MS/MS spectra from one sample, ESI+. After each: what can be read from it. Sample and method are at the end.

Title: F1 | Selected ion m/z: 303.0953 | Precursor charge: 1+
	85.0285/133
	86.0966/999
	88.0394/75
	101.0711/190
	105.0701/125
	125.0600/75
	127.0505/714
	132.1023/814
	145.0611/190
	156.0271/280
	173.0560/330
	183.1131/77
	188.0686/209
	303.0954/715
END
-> [M+Na]+ of C13H16N2O5; a weak lead is Asp-Phe, NC(CC(=O)O)C(=O)NC(Cc1ccccc1)C(=O)O or something close to it. Class: Carboxylic acids and derivatives. Confidence 0.64. Eluted at 1.5 min.
Assigned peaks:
  85.0285 C4H5O2+
  86.0966 C5H12N+
  88.0394 C3H6NO2+
  101.0711 C4H9N2O+
  105.0701 C8H9+
  125.0600 C7H9O2+
  127.0505 C5H7N2O2+
  145.0611 C5H9N2O3+
  156.0271 C4H7NNaO4+
  173.0560 C6H9N2O4+
  183.1131 C9H15N2O2+
  188.0686 C9H11NNaO2+
  303.0954 precursor
Possible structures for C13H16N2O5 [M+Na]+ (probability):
  Asp-Phe, NC(CC(=O)O)C(=O)NC(Cc1ccccc1)C(=O)O (64%)
  H-phe-asp-oh, NC(Cc1ccccc1)C(=O)NC(CC(=O)O)C(=O)O (4%)
  something else (32%)

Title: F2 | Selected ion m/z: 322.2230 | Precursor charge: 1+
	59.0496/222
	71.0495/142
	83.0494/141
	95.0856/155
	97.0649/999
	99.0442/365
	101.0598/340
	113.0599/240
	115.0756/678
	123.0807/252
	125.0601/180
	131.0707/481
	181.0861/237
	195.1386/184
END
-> Likely formula C15H28O6 ([M+NH4]+, ion C15H32NO6+). A better scan would help confirm this. Confidence 0.81. Eluted at 2.2 min.
Assigned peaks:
  59.0496 C3H7O+
  71.0495 C4H7O+
  83.0494 C5H7O+
  95.0856 C7H11+
  97.0649 C6H9O+
  99.0442 C5H7O2+
  101.0598 C5H9O2+
  113.0599 C6H9O2+
  115.0756 C6H11O2+
  125.0601 C7H9O2+
  131.0707 C6H11O3+
  195.1386 C12H19O2+

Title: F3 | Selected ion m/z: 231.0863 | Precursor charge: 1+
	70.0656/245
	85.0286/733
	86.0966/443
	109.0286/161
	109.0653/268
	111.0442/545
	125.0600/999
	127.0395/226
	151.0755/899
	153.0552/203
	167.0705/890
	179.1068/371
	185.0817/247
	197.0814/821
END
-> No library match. Formula: undetermined. Neutral losses: CH2O2 to 185.0817, CH2O2 + H2O to 167.0705, C6H10O4 to 85.0286. Low-mass fragments fit 153.0552 C8H9O3+, 127.0395 C6H7O3+, 125.0600 C7H9O2+, 111.0442 C6H7O2+, 109.0653 C7H9O+, 109.0286 C6H5O2+, 85.0286 C4H5O2+, 70.0656 C4H8N+. Eluted at 1.0 min.

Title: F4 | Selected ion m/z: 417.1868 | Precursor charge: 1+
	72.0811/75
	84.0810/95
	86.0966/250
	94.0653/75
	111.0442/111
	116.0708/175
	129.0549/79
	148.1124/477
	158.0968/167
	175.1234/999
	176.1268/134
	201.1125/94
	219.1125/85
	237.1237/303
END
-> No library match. Tentative formulas, best first: C18H29N2O9+ 0.43. Neutral losses: C6H12O6 to 237.1237. Low-mass fragments fit 158.0968 C11H12N+, 148.1124 C10H14N+, 129.0549 C6H9O3+, 116.0708 C5H10NO2+, 111.0442 C6H7O2+, 94.0653 C6H8N+, 86.0966 C5H12N+, 84.0810 C5H10N+, 72.0811 C4H10N+. Eluted at 0.9 min.

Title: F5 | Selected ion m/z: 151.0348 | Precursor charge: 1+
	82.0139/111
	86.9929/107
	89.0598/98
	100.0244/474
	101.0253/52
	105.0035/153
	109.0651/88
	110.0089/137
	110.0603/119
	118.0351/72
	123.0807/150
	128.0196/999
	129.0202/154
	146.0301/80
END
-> Reads as magnesium adduct ion (MgC5H7N2O2+). Confidence 0.79. Eluted at 1.6 min.

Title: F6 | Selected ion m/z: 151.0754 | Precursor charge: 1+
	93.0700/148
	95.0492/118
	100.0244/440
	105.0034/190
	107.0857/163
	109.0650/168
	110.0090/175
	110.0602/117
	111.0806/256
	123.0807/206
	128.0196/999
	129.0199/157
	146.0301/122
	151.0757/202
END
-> Composition C9H11O2+; not identified further. Some main peaks are unassigned, so the spectrum may be mixed. Eluted at 2.3 min.

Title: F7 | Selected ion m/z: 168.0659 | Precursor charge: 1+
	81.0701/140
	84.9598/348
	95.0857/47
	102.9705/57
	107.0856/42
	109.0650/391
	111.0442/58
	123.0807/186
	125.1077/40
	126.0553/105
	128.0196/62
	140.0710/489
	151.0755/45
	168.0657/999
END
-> Likely formula C8H9NO3 ([M+H]+, ion C8H10NO3+). Confidence 0.72. Eluted at 1.3 min.
Assigned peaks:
  81.0701 C6H9+ (C2HNO3 lost)
  109.0650 C7H9O+ (CHNO2 lost)
  111.0442 C6H7O2+ (C2H3NO lost)
  126.0553 C6H8NO2+ (C2H2O lost)
  140.0710 C7H10NO2+ (CO lost)
  168.0657 precursor

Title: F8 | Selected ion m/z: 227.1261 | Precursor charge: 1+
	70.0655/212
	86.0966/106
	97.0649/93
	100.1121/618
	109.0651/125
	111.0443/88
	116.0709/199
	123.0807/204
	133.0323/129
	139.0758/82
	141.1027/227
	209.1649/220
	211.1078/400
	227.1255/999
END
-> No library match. Formula: undetermined. Low-mass fragments fit 111.0443 C6H7O2+, 97.0649 C6H9O+, 86.0966 C5H12N+, 70.0655 C4H8N+. Eluted at 0.9 min.

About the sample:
Source: Mus musculus
Instrument: Q Exactive
Study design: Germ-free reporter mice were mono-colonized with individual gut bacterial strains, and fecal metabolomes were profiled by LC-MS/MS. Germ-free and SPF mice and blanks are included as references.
Treatment: mono-colonized with Prevotella copri
Material: feces
Study: Mono-Colonized GF Reporter Mice
MassIVE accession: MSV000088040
